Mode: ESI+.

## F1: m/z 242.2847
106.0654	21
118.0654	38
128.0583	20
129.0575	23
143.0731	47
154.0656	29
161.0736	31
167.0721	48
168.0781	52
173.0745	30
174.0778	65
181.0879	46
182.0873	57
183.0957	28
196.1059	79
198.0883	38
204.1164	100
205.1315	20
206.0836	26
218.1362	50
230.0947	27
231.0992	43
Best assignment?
Ion formula probably C16H36N+. Some main peaks are unassigned, so the spectrum may be mixed. Elutes at 456 s.

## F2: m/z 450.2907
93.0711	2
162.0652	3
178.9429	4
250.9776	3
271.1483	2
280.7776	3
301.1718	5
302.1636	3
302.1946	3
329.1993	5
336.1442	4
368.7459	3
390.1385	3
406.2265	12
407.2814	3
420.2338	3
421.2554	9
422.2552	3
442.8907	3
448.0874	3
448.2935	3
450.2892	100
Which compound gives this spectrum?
Ion formula probably C31H36N3+. Elutes at 424 s.

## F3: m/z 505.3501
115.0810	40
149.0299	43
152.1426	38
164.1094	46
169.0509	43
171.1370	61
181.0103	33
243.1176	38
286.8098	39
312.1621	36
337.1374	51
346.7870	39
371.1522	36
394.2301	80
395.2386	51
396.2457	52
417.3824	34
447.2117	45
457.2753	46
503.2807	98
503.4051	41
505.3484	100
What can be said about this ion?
Small ions: 152.1426 C10H18N+. Elutes at 616 s.

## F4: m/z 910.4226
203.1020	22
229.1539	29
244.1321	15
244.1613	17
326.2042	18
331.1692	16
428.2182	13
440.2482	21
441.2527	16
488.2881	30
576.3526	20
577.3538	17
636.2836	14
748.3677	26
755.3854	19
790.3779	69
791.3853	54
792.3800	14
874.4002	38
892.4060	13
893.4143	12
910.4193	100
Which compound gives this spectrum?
Neutral losses: H2O to 892.4060, 2 H2O to 874.4002, C6H10O5 to 748.3677. Elutes at 217 s.

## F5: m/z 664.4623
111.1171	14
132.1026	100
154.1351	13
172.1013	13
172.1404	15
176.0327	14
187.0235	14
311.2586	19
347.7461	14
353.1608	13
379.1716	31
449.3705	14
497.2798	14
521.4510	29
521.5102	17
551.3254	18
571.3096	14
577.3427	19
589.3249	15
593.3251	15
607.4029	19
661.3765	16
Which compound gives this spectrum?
Tentative formulas, best first: C34H66NO11+ (63% of fragment height). Small ions: 132.1026 C6H14NO2+, 111.1171 C8H15+. Elutes at 490 s.

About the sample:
Organism listed for the study: Homo sapiens
Instrument: maXis
Preparation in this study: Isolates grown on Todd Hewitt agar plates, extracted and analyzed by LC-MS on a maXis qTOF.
Medium: Todd Hewitt agar
Material: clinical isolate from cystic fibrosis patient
Study: CF Strains Todd Hewitt Agar
MassIVE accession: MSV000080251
